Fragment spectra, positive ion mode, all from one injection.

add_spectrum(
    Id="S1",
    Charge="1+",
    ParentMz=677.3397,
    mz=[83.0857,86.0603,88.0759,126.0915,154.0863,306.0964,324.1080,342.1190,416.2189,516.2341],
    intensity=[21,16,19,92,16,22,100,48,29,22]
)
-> By mass alone: 126.0915 C7H12NO+, 88.0759 C4H10NO+, 86.0603 C4H8NO+, 83.0857 C6H11+. tR 199 s.

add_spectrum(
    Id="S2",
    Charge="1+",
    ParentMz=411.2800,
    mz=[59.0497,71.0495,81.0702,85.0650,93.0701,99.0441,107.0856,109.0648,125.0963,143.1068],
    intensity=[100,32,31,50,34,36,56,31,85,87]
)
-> By mass alone: 125.0963 C8H13O+, 107.0856 C8H11+, 93.0701 C7H9+, 85.0650 C5H9O+, 81.0702 C6H9+, 71.0495 C4H7O+, 59.0497 C3H7O+. tR 200 s.

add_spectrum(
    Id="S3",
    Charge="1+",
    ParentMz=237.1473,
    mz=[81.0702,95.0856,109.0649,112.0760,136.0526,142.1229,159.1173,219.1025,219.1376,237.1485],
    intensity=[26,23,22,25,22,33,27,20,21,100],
    ann=["C6H9+","C7H11+","C7H9O+","","C8H8O2+•","","C12H15+","","C14H19O2+","C14H21O3+ (precursor)"]
)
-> C14H21O3+; most likely C14H20O3 as [M+H]+. No structure assigned. tR 200 s.

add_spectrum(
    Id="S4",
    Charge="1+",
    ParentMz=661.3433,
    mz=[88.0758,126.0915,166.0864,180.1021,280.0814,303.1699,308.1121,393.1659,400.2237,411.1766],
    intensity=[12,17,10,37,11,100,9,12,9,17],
    ann=["C4H10NO+","C7H12NO+","C9H12NO2+","C10H14NO2+","C13H14NO6+","C17H23N2O3+","C15H18NO6+","C19H25N2O7+","C22H30N3O4+","C19H27N2O8+"]
)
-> Tentative composition C33H49N4O10+. tR 201 s.

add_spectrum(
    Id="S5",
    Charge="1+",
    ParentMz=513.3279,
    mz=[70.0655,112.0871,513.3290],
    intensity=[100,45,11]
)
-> Formula candidates: C25H45N4O7+ 0.73. The first would be C25H44N4O7 as [M+H]+. If C25H45N4O7+: fragment formulas: 112.0871 C5H10N3+, 70.0655 C4H8N+. tR 202 s.

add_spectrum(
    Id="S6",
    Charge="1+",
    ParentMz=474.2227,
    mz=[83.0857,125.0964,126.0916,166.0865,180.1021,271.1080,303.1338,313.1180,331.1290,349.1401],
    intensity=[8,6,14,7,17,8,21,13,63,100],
    ann=["C6H11+","C8H13O+","C7H12NO+","C9H12NO2+","C10H14NO2+","C15H15N2O3+","C16H19N2O4+","C17H17N2O4+","C17H19N2O5+","C17H21N2O6+"]
)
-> Tentative composition C24H32N3O7+. tR 204 s.

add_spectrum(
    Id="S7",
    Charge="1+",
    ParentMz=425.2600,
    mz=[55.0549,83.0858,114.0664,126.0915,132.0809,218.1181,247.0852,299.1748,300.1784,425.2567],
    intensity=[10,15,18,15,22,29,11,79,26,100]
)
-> By mass alone: 132.0809 C9H10N+, 126.0915 C7H12NO+, 83.0858 C6H11+, 55.0549 C4H7+. tR 204 s.

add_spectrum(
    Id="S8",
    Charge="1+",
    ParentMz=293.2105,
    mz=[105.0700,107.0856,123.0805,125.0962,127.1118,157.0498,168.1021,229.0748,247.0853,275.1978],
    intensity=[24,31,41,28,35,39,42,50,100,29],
    ann=["C8H9+","C8H11+","C8H11O+","C8H13O+","C8H15O+","","","","",""]
)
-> The ion is C18H29O3+. tR 205 s.

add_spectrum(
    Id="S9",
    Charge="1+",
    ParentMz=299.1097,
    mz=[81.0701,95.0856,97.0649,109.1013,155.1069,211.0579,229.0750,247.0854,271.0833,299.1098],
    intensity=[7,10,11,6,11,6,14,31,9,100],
    ann=["C6H9+","C7H11+","C6H9O+","C8H13+","C9H15O2+","C8H12NaO5+","","","","C12H20NaO7+ (precursor)"]
)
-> Tentative composition C12H20NaO7+. tR 207 s.

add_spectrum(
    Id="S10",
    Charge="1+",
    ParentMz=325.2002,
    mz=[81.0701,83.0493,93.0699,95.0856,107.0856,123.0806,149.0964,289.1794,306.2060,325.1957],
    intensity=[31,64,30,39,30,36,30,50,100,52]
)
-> Neutral losses: 2 H2O to 289.1794. By mass alone: 149.0964 C10H13O+, 123.0806 C8H11O+, 107.0856 C8H11+, 95.0856 C7H11+, 93.0699 C7H9+, 83.0493 C5H7O+, 81.0701 C6H9+. tR 207 s.

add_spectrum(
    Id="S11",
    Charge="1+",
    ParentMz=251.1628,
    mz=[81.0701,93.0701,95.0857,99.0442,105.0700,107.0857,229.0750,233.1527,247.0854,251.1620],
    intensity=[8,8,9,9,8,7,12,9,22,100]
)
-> Neutral losses: H2O to 233.1527. By mass alone: 107.0857 C8H11+, 105.0700 C8H9+, 99.0442 C5H7O2+, 95.0857 C7H11+, 93.0701 C7H9+, 81.0701 C6H9+. tR 207 s.

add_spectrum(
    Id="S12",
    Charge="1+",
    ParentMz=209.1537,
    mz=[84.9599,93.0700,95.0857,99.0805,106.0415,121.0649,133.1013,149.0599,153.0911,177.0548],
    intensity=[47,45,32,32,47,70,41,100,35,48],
    ann=["","C7H9+","C7H11+","C6H11O+","C7H6O+•","C8H9O+","","","C9H13O2+",""]
)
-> C13H21O2+; most likely C13H20O2 as [M+H]+. No structure assigned. tR 208 s.

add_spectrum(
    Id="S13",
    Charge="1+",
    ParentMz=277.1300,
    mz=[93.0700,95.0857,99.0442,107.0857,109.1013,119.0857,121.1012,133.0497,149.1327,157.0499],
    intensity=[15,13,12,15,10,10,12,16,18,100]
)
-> By mass alone: 119.0857 C9H11+, 109.1013 C8H13+, 107.0857 C8H11+, 99.0442 C5H7O2+, 95.0857 C7H11+, 93.0700 C7H9+. tR 208 s.

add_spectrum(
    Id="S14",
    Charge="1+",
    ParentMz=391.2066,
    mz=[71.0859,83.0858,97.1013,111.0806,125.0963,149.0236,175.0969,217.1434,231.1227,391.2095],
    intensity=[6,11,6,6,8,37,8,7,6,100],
    ann=["C5H11+","C6H11+","C7H13+","C7H11O+","C8H13O+","C8H5O3+","C8H15O4+","C11H21O4+","C11H19O5+","C20H32NaO6+ (precursor)"]
)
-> Tentative composition C20H32NaO6+. tR 209 s.

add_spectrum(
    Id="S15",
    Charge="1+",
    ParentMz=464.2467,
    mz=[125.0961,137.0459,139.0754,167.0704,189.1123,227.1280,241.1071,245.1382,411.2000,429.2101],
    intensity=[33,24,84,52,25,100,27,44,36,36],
    ann=["C8H13O+","","C8H11O2+","C9H11O3+","C9H17O4+","C12H19O4+","C12H17O5+","C12H21O5+","C21H31O8+","C21H33O9+"]
)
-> Tentative composition C21H38NO10+. tR 209 s.

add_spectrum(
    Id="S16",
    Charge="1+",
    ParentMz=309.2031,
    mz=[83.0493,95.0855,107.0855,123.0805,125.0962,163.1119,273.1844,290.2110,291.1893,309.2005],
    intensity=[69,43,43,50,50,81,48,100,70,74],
    ann=["C5H7O+","C7H11+","C8H11+","C8H11O+","C8H13O+","C11H15O+","","","","C16H30NaO4+ (precursor)"]
)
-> Tentative composition C16H30NaO4+. Another ion of the same compound would help confirm this. tR 210 s.

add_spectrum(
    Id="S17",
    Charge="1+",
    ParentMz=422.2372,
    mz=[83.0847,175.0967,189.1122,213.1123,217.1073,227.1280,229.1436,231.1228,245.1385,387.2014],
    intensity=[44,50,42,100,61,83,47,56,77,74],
    ann=["C6H11+","C8H15O4+","C9H17O4+","C11H17O4+","C10H17O5+","C12H19O4+","C12H21O4+","C11H19O5+","C12H21O5+","C19H31O8+"]
)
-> Tentative composition C19H36NO9+. tR 210 s.

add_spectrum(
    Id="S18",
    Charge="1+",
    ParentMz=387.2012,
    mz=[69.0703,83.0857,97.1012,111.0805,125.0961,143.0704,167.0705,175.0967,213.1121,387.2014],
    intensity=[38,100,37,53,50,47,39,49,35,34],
    ann=["C5H9+","C6H11+","C7H13+","C7H11O+","C8H13O+","C7H11O3+","C9H11O3+","C8H15O4+","C11H17O4+","C19H31O8+ (precursor)"]
)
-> C19H31O8+; most likely C19H30O8 as [M+H]+. No structure assigned. tR 211 s.

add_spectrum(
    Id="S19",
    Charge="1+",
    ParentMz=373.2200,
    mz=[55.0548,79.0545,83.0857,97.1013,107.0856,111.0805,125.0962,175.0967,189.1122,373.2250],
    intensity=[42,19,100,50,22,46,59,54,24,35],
    ann=["C4H7+","C6H7+","C6H11+","C7H13+","C8H11+","C7H11O+","C8H13O+","C8H15O4+","C9H17O4+","C19H33O7+ (precursor)"]
)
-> Tentative composition C19H33O7+. tR 211 s.

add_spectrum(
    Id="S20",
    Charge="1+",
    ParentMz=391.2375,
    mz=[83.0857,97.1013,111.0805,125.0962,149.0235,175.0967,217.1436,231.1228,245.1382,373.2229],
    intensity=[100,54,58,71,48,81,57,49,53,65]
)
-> By mass alone: 97.1013 C7H13+, 83.0857 C6H11+. Formula candidates: C17H35N4O4S+ 0.36. tR 212 s.

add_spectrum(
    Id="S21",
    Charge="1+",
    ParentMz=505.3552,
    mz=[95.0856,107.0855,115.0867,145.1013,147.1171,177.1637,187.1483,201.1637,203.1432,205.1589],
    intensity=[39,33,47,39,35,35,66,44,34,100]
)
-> By mass alone: 147.1171 C11H15+, 145.1013 C11H13+, 115.0867 C5H11N2O+, 107.0855 C8H11+, 95.0856 C7H11+. tR 212 s.

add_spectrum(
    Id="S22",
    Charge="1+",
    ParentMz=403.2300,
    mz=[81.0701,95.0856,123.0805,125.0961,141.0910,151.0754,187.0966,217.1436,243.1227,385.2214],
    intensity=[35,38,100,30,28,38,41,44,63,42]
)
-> Neutral losses: H2O to 385.2214. By mass alone: 95.0856 C7H11+, 81.0701 C6H9+. tR 213 s.

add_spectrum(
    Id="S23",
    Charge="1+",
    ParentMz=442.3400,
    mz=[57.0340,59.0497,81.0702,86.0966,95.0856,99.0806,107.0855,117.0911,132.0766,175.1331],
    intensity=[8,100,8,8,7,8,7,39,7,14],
    ann=["C3H5O+","C3H7O+","C6H9+","","C7H11+","C6H11O+","C8H11+","C6H13O2+","","C9H19O3+"]
)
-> Tentatively PPG (7), CC(O)COC(C)COC(C)COC(C)COC(C)COC(C)COC(C)CO (C21H44O8, [M+NH4]+). tR 214 s.
Structure candidates for C21H44O8 [M+NH4]+, most likely first: PPG (7), CC(O)COC(C)COC(C)COC(C)COC(C)COC(C)COC(C)CO 0.70; CC(O)COCC(C)OCC(C)OCC(C)OCC(C)OCC(C)OCC(C)O 0.05; none of these 0.25

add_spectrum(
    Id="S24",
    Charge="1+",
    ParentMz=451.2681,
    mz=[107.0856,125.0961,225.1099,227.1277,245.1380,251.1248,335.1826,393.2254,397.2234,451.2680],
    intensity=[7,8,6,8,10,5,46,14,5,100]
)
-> Tentative composition C25H39O7+. A better scan would help confirm this. tR 214 s.

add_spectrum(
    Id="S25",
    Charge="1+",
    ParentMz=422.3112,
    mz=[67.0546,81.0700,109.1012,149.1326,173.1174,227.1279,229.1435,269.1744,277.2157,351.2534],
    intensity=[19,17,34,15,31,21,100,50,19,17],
    ann=["C5H7+","C6H9+","C8H13+","C11H17+","C9H17O3+","C12H19O4+","C12H21O4+","","C18H29O2+","C21H35O4+"]
)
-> Tentatively the lipid MG 18:1;O3 (C21H40O7, [M+NH4]+). tR 214 s.

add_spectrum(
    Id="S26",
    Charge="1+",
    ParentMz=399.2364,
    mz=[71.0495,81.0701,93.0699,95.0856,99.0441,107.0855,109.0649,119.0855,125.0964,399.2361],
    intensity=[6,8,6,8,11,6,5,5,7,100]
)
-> By mass alone: 125.0964 C8H13O+, 119.0855 C9H11+, 107.0855 C8H11+, 95.0856 C7H11+, 93.0699 C7H9+, 81.0701 C6H9+, 71.0495 C4H7O+. tR 215 s.

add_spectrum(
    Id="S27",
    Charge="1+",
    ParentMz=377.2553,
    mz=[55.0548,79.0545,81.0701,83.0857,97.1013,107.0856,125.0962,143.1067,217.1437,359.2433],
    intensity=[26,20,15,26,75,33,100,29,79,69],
    ann=["C4H7+","C6H7+","C6H9+","C6H11+","C7H13+","C8H11+","C8H13O+","C8H15O2+","C11H21O4+","C19H35O6+"]
)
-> Tentative composition C19H37O7+. tR 216 s.

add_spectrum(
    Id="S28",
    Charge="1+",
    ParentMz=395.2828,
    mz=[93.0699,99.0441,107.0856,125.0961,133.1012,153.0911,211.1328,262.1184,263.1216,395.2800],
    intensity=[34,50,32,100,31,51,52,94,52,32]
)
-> By mass alone: 107.0856 C8H11+, 93.0699 C7H9+. tR 216 s.

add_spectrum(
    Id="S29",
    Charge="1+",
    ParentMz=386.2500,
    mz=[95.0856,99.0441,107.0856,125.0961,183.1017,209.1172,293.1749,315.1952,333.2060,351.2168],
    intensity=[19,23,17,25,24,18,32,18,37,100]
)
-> By mass alone: 107.0856 C8H11+, 95.0856 C7H11+. tR 217 s.

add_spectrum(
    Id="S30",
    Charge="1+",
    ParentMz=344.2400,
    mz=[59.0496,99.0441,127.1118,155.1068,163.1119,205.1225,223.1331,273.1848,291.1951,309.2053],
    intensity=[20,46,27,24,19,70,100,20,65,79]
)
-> By mass alone: 59.0496 C3H7O+. tR 217 s.

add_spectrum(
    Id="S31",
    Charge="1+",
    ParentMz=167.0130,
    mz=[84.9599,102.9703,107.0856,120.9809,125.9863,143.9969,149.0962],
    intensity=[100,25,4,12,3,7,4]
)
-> Likely inorganic or metal-containing ion. tR 218 s.

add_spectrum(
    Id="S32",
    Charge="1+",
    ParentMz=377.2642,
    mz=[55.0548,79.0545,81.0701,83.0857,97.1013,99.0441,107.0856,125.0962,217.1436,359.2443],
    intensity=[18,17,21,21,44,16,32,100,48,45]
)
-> By mass alone: 107.0856 C8H11+, 97.1013 C7H13+, 83.0857 C6H11+, 81.0701 C6H9+, 79.0545 C6H7+, 55.0548 C4H7+. tR 218 s.

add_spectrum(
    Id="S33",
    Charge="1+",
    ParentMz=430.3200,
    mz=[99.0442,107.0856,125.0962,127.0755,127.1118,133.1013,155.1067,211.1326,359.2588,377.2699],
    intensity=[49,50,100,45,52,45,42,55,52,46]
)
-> By mass alone: 107.0856 C8H11+, 99.0442 C5H7O2+. tR 219 s.

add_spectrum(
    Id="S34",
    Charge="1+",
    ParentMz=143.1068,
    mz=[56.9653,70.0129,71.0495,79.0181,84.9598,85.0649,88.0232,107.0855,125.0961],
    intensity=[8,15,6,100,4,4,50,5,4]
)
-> C8H15O2+; most likely C8H14O2 as [M+H]+. No structure assigned. Much of the strong signal is not assigned to this ion. tR 219 s.

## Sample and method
Organism: Homo sapiens
Instrument: Q Exactive
This injection: material: feces; clinical group: healthy; method: C18 positive ESI, Q Exactive; extract: ethanol-water (9:1)
Dataset: Amerindians UrbanizationGradient
Repository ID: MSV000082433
